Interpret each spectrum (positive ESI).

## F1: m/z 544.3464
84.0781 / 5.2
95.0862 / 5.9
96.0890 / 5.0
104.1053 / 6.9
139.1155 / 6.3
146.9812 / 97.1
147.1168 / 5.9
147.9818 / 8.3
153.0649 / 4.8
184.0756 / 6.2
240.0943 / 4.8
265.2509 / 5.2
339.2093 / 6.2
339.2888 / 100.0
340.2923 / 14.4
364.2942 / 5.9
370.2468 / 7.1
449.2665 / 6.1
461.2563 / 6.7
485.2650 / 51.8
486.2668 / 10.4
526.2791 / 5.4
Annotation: Tentative composition C28H51NO7P+. Likely class: Glycerophospholipids. RT = 434 s.
Assigned peaks: 95.0862 C7H11+ | 104.1053 C5H14NO+ | 147.1168 C11H15+ | 184.0756 C12H10NO+ | 265.2509 C18H33O+ | 339.2093 C19H32O3P+ | 339.2888 C21H39O3+ | 364.2942 C19H43NO3P+ (C9H8O4 lost) | 449.2665 C22H42O7P+ (C6H9N lost) | 485.2650 C25H42O7P+ (C3H9N lost)

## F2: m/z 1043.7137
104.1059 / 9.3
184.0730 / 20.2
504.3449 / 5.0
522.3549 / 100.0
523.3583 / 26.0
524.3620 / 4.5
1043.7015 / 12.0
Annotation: The ion is C52H105N2O14P2+. Much of the strong signal is not assigned to this ion. RT = 447 s

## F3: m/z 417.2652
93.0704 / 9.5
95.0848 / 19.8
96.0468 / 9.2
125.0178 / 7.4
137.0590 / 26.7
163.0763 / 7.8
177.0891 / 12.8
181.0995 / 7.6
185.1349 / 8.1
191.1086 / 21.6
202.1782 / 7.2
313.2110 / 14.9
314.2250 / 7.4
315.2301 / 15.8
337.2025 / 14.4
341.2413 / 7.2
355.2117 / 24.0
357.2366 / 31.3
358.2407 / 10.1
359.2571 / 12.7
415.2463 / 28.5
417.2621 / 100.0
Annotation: Tentative composition C23H38NaO5+. A better scan would help confirm this. RT = 461 s.
Assigned peaks: 93.0704 C7H9+ | 163.0763 C10H11O2+ | 191.1086 C12H15O2+ | 313.2110 C19H30NaO2+ (C4H8O3 lost) | 337.2025 C19H29O5+ (C4H9Na lost) | 341.2413 C21H34NaO2+ (C2H4O3 lost) | 357.2366 C21H34NaO3+ (C2H4O2 lost) | 417.2621 C23H38NaO5+ precursor

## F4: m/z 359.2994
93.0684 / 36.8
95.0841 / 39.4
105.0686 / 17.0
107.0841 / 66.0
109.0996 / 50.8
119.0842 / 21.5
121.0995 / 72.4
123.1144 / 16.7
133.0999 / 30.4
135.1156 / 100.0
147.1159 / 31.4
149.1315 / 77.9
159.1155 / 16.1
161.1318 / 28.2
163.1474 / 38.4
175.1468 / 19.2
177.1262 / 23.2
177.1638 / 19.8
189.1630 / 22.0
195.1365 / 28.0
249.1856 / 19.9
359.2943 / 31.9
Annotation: Tentatively Lithocholic acid, CC(CCC(=O)O)C1CCC2C3CCC4CC(O)CCC4(C)C3CCC12C (C24H40O3, [M+H-H2O]+). Likely class: Steroids and steroid derivatives. RT = 486 s.
Structure candidates for C24H40O3 [M+H-H2O]+, most likely first: Lithocholic acid, CC(CCC(=O)O)C1CCC2C3CCC4CC(O)CCC4(C)C3CCC12C: 0.60 | CC(CCC(=O)O)C1CCC2C3CCC4CCCC(O)C4(C)C3CCC12C: 0.04 | 7alpha-Hydroxy-5beta-cholan-24-oic Acid, CC(CCC(=O)O)C1CCC2C3C(O)CC4CCCCC4(C)C3CCC12C: 0.03 | something else: 0.33
Assigned peaks: 93.0684 C7H9+ | 95.0841 C7H11+ | 105.0686 C8H9+ | 107.0841 C8H11+ | 109.0996 C8H13+ | 119.0842 C9H11+ | 121.0995 C9H13+ | 133.0999 C10H13+ | 135.1156 C10H15+ | 147.1159 C11H15+ | 149.1315 C11H17+ | 159.1155 C12H15+ | 161.1318 C12H17+ (C12H22O2 lost) | 163.1474 C12H19+ (C12H20O2 lost) | 175.1468 C13H19+ (C11H20O2 lost) | 177.1262 C12H17O+ (C12H22O lost) | 177.1638 C13H21+ (C11H18O2 lost) | 189.1630 C14H21+ (C10H18O2 lost) | 195.1365 C12H19O2+ (C12H20 lost) | 249.1856 C16H25O2+ (C8H14 lost) | 359.2943 C24H39O2+ precursor

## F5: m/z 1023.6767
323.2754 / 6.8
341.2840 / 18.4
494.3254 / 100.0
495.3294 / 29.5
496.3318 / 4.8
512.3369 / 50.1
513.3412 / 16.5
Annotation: Tentative composition C62H91N2O10+. A better scan would help confirm this. RT = 495 s.
Structure candidates for C31H45NO5 [2M+H]+, most likely first: CC(CCC(=O)Nc1ccc(O)c(C(=O)O)c1)C1CCC2C3CCC4CC(O)CCC4(C)C3CCC12C (in silico): 0.16 | something else: 0.84
Assigned peaks: 323.2754 C24H35+ | 341.2840 C24H37O+ | 494.3254 C31H44NO4+

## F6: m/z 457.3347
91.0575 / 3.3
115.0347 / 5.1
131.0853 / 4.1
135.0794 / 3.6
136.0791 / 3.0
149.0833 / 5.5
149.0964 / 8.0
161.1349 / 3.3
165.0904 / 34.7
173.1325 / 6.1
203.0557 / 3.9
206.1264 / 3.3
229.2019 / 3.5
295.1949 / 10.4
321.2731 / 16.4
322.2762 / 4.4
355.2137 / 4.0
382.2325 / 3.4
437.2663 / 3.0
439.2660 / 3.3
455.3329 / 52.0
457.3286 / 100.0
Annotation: Tentative composition C29H45O4+. A better scan would help confirm this. RT = 526 s

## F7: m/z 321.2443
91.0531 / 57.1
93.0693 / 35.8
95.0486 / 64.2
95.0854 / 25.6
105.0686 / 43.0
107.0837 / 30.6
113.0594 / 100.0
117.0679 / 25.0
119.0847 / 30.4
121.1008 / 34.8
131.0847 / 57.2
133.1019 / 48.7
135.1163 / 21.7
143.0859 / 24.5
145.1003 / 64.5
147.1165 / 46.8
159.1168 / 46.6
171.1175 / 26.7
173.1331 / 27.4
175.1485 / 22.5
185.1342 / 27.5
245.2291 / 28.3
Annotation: The ion is C20H33O3+. A better scan would help confirm this. RT = 541 s.
Assigned peaks: 91.0531 C7H7+ | 93.0693 C7H9+ | 95.0486 C6H7O+ | 95.0854 C7H11+ | 105.0686 C8H9+ | 107.0837 C8H11+ | 113.0594 C6H9O2+ | 117.0679 C9H9+ | 119.0847 C9H11+ | 121.1008 C9H13+ | 131.0847 C10H11+ (C10H22O3 lost) | 133.1019 C10H13+ (C10H20O3 lost) | 135.1163 C10H15+ (C10H18O3 lost) | 143.0859 C11H11+ (C9H22O3 lost) | 145.1003 C11H13+ (C9H20O3 lost) | 147.1165 C11H15+ (C9H18O3 lost) | 159.1168 C12H15+ (C8H18O3 lost) | 171.1175 C13H15+ (C7H18O3 lost) | 173.1331 C13H17+ (C7H16O3 lost) | 175.1485 C13H19+ (C7H14O3 lost) | 245.2291 C18H29+ (C2H4O3 lost)

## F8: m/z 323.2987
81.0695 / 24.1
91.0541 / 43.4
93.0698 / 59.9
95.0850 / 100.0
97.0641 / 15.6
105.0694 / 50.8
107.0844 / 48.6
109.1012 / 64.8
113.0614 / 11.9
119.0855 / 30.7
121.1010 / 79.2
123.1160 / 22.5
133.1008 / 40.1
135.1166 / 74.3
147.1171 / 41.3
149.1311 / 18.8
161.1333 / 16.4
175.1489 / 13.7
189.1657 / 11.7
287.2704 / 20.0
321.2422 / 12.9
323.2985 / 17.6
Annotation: Tentative composition C21H39O2+. RT = 545 s.
Assigned peaks: 81.0695 C6H9+ | 91.0541 C7H7+ | 93.0698 C7H9+ | 95.0850 C7H11+ | 97.0641 C6H9O+ | 105.0694 C8H9+ | 107.0844 C8H11+ | 109.1012 C8H13+ | 113.0614 C6H9O2+ | 119.0855 C9H11+ | 121.1010 C9H13+ | 123.1160 C9H15+ | 133.1008 C10H13+ (C11H26O2 lost) | 135.1166 C10H15+ (C11H24O2 lost) | 147.1171 C11H15+ (C10H24O2 lost) | 149.1311 C11H17+ (C10H22O2 lost) | 161.1333 C12H17+ (C9H22O2 lost) | 175.1489 C13H19+ (C8H20O2 lost) | 287.2704 C21H35+ (2 H2O lost)

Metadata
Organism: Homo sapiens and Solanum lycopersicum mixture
Mass spectrometer: maXis
Material: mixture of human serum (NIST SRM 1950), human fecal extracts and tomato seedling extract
Serum percent: 0
Extract: 70/30 methanol/water, SPE Oasis HLB
Dataset: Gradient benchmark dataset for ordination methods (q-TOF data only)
